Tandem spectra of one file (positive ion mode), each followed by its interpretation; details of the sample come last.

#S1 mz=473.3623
strong (>30%): 473.3604 [C30H49O4+ precursor] 455.3494 [C30H47O3+ (H2O lost)]
medium (5-30%): 456.3524 445.3669 427.3624 191.1428 187.1444 175.1474 [C13H19+] 161.1313 149.1326 147.1145 123.1156 [C9H15+] 121.1006 109.1014 [C8H13+]
weak (<5%): 421.3419 301.2466 271.2428 219.1743 205.1558 189.1622 [C14H21+] 179.1423 [C12H19O+] 163.1471 [C12H19+]
Ion C30H49O4+, likely [M+H]+ of C30H48O4; structure open. tR 5.2 min.

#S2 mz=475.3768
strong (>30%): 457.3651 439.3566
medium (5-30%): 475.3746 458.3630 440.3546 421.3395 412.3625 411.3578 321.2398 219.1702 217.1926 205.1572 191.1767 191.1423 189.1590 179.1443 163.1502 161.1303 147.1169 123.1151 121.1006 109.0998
Neutral losses: H2O to 457.3651, CH2O2 + H2O to 411.3578. By mass alone: 109.0998 C8H13+. No confident formula. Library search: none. tR 5.0 min.

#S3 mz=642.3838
strong (>30%): 463.3066 [C30H41NO3+•] 445.2937 [C27H41O5+]
medium (5-30%): 464.3060 446.2940 389.2672 [C24H37O4+] 371.2558 [C24H35O3+]
weak (<5%): 463.3872 427.2858 353.2408 335.2379 217.1478 213.1309 159.1177 145.0996 137.0981 135.1169 133.0991 131.0851 124.0388 121.0992 117.0705 95.0861
Best ion formula, uncertain: C33H56NO11+. Class: Steroids and steroid derivatives. tR 5.2 min.

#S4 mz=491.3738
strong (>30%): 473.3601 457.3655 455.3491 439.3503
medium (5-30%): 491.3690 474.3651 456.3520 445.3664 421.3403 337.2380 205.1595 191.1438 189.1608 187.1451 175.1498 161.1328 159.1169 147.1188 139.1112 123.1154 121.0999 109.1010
Best ion formula, uncertain: C30H51O5+. tR 5.2 min.

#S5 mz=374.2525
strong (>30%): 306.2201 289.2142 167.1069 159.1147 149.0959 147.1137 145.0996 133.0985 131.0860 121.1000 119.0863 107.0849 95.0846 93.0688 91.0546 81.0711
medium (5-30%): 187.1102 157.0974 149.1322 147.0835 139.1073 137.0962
Best ion formula, uncertain: C19H36NO6+. tR 5.1 min.

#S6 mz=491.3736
strong (>30%): 473.3615 [C30H49O4+ (H2O lost)] 455.3509 [C30H47O3+ (2 H2O lost)]
medium (5-30%): 474.3630 456.3520 445.3673 439.3572 427.3552 [C29H47O2+ (CH2O2 + H2O lost)] 411.3562 337.2357 [C20H33O4+] 205.1576 [C14H21O+] 191.1419 [C13H19O+] 189.1650 187.1469 [C14H19+] 175.1458 173.1315 [C13H17+] 165.1268 [C11H17O+] 161.1322 149.1330 147.1187 135.1193 123.1147 121.0998
Best ion formula, uncertain: C30H51O5+. tR 5.2 min.

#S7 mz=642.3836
strong (>30%): 463.3034 [C27H43O6+] 445.2931 [C27H41O5+]
medium (5-30%): 464.3129 [C30H42NO3+] 446.2971 389.2645 [C24H37O4+] 371.2573 [C24H35O3+]
weak (<5%): 464.3633 463.4026 427.2815 372.2624 371.1835 353.2466 [C24H33O2+] 343.2685 297.1882 279.1802 131.0863
Ion C33H56NO11+, likely [M+NH4]+ of C33H52O11; structure open. tR 5.2 min.

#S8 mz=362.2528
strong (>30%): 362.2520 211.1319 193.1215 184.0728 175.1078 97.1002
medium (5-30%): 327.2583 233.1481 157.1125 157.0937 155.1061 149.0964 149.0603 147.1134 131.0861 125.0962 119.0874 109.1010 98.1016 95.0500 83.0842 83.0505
By mass alone: 155.1061 C9H15O2+, 109.1010 C8H13+, 97.1002 C7H13+. No confident formula. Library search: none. tR 5.0 min.

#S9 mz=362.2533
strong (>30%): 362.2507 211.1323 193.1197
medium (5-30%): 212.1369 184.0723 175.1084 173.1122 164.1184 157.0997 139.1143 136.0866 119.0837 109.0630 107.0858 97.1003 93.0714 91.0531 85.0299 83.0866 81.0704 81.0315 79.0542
By mass alone: 157.0997 C12H13+, 97.1003 C7H13+, 91.0531 C7H7+, 79.0542 C6H7+. Commonly read as 91.0531 (benzyl or tropylium), though other structures fit. No confident formula. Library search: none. tR 5.3 min.

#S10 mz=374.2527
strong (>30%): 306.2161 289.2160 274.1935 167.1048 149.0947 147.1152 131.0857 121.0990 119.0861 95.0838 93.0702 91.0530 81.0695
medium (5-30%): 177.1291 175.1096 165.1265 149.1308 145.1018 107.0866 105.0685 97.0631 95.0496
Best ion formula, uncertain: C19H36NO6+. A better scan would help confirm this. tR 5.1 min.

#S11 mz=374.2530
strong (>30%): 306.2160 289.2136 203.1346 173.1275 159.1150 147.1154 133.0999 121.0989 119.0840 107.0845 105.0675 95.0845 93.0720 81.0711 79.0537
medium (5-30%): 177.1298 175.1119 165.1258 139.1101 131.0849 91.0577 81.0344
Best ion formula, uncertain: C19H36NO6+. A better scan would help confirm this. tR 5.1 min.

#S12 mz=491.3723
strong (>30%): 473.3598 [C30H49O4+ (H2O lost)] 455.3512
medium (5-30%): 474.3647 457.3645 456.3551 445.3652 [C29H49O3+ (CH2O2 lost)] 439.3562 337.2355 [C20H33O4+] 205.1561 191.1414 [C13H19O+] 189.1625 [C14H21+] 187.1490 179.1406 175.1475 [C13H19+] 173.1325 165.1292 161.1317 149.1333 147.1163 [C11H15+] 123.1144 121.1002 109.0995 [C8H13+]
Best ion formula, uncertain: C30H51O5+. tR 5.2 min.

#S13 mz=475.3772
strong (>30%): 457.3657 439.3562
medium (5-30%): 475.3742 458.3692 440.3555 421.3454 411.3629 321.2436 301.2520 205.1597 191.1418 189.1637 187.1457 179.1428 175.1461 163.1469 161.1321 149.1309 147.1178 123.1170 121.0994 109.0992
Neutral losses: H2O to 457.3657. Tentative formulas, best first: C30H51O4+ 0.96. Under C30H51O4+: assigned ions: 457.3657 C30H49O3+, 439.3562 C30H47O2+, 421.3454 C30H45O+, 301.2520 C21H33O+, 191.1418 C13H19O+, 179.1428 C12H19O+, 175.1461 C13H19+, 163.1469 C12H19+, 149.1309 C11H17+, 123.1170 C9H15+. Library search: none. tR 5.0 min.

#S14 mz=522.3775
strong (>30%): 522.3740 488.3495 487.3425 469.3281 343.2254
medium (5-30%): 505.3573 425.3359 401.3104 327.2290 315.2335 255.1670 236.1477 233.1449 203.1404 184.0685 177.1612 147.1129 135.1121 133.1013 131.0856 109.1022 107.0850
Best ion formula, uncertain: C30H52NO6+. tR 5.0 min.

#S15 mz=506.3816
strong (>30%): 489.3524 [C30H49O5+ (NH3 lost)] 471.3411 453.3346 [C30H45O3+ (2 H2O + NH3 lost)] 443.3493 [C29H47O3+ (CH5NO2 lost)] 425.3380 [C29H45O2+ (CH7NO3 lost)] 361.2692
medium (5-30%): 490.3596 488.3444 [C30H48O5+•] 472.3484 454.3375 437.3408 435.3242 [C30H43O2+ (H9NO3 lost)] 426.3413 407.3285 [C29H43O+ (CH9NO4 lost)] 343.2595 [C23H35O2+] 315.2283 229.1939 [C17H25+] 217.1973 203.1777 [C15H23+] 173.1314 [C13H17+] 121.0997 109.1007 [C8H13+]
Ion C30H52NO5+, likely [M+NH4]+ of C30H48O5; structure open. tR 5.2 min.

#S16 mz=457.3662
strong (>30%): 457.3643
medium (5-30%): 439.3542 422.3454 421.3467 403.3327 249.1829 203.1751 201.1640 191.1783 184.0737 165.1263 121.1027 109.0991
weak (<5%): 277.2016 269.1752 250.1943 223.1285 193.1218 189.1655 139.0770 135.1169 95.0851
Neutral losses: H2O to 439.3542, 3 H2O to 403.3327. By mass alone: 165.1263 C11H17O+, 95.0851 C7H11+. No confident formula. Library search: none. tR 5.3 min.

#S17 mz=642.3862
strong (>30%): 463.3040 [C27H43O6+] 445.2934 [C27H41O5+]
medium (5-30%): 464.3096 446.2981 389.2616
weak (<5%): 446.3620 445.3644 427.2881 371.2584 353.2467 279.1722 233.1421 209.1293 159.1096 135.0787 131.0870 125.0961 124.0399 119.0918 117.0681 105.0707 105.0329
Ion C33H56NO11+, likely [M+NH4]+ of C33H52O11; structure open. tR 5.1 min.

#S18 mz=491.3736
strong (>30%): 473.3622 455.3506 [C30H47O3+ (2 H2O lost)] 191.1420 [C13H19O+]
medium (5-30%): 491.3748 [C30H51O5+ precursor] 474.3663 456.3543 445.3649 [C29H49O3+ (CH2O2 lost)] 439.3552 427.3540 [C29H47O2+ (CH2O2 + H2O lost)] 411.3588 [C29H47O+ (CH4O4 lost)] 337.2346 [C20H33O4+] 301.2515 [C21H33O+] 189.1638 187.1471 [C14H19+] 179.1412 [C12H19O+] 175.1472 [C13H19+] 173.1317 [C13H17+] 165.1263 [C11H17O+] 161.1313 147.1154 [C11H15+] 121.1010 109.1008 [C8H13+]
Best ion formula, uncertain: C30H51O5+. tR 5.3 min.

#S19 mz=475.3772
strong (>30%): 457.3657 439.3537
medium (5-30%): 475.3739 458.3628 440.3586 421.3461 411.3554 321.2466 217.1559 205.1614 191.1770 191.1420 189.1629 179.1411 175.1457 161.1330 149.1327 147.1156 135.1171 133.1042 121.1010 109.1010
Neutral losses: H2O to 457.3657, 2 H2O to 439.3537. Tentative formulas, best first: C30H51O4+ 0.96. Under C30H51O4+: main product ions: 457.3657 C30H49O3+, 439.3537 C30H47O2+, 191.1420 C13H19O+, 189.1629 C14H21+, 179.1411 C12H19O+, 147.1156 C11H15+, 109.1010 C8H13+. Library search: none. tR 5.1 min.

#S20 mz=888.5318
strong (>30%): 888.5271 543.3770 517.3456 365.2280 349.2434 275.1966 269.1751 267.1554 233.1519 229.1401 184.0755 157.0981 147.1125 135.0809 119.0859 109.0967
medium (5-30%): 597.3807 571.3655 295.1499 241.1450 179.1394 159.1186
No confident formula. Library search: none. tR 5.1 min.

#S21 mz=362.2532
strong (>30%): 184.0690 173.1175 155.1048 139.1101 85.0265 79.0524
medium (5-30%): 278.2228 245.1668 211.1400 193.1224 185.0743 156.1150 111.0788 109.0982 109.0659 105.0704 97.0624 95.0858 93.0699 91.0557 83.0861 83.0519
By mass alone: 93.0699 C7H9+. No confident formula. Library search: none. tR 5.3 min.

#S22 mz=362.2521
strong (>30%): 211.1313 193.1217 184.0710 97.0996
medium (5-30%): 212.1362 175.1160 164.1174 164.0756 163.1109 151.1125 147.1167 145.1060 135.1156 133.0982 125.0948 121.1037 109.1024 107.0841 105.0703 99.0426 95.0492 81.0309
By mass alone: 163.1109 C11H15O+, 135.1156 C10H15+, 95.0492 C6H7O+. No confident formula. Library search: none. tR 5.0 min.

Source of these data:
Organism or sample type: Euphorbia acanthothamnos
MS platform: maXis
Study design: Pooled ethyl acetate extracts of 43 Euphorbia species from a botanical garden greenhouse were profiled by LC-MS/MS to compare specialized metabolite diversity across species and subgeneric clades. The design is a species survey with one pooled extract per species.
Run details: setting: botanical garden greenhouse; material: whole plant, pooled specimens; extract: ethyl acetate then acetonitrile; method: LC-MS/MS reverse phase C18, ESI positive, qTOF maXis II
Title: Metabolomic profiles of 43 Euphorbia species
Keywords: Euphorbia, LC-MS
MassIVE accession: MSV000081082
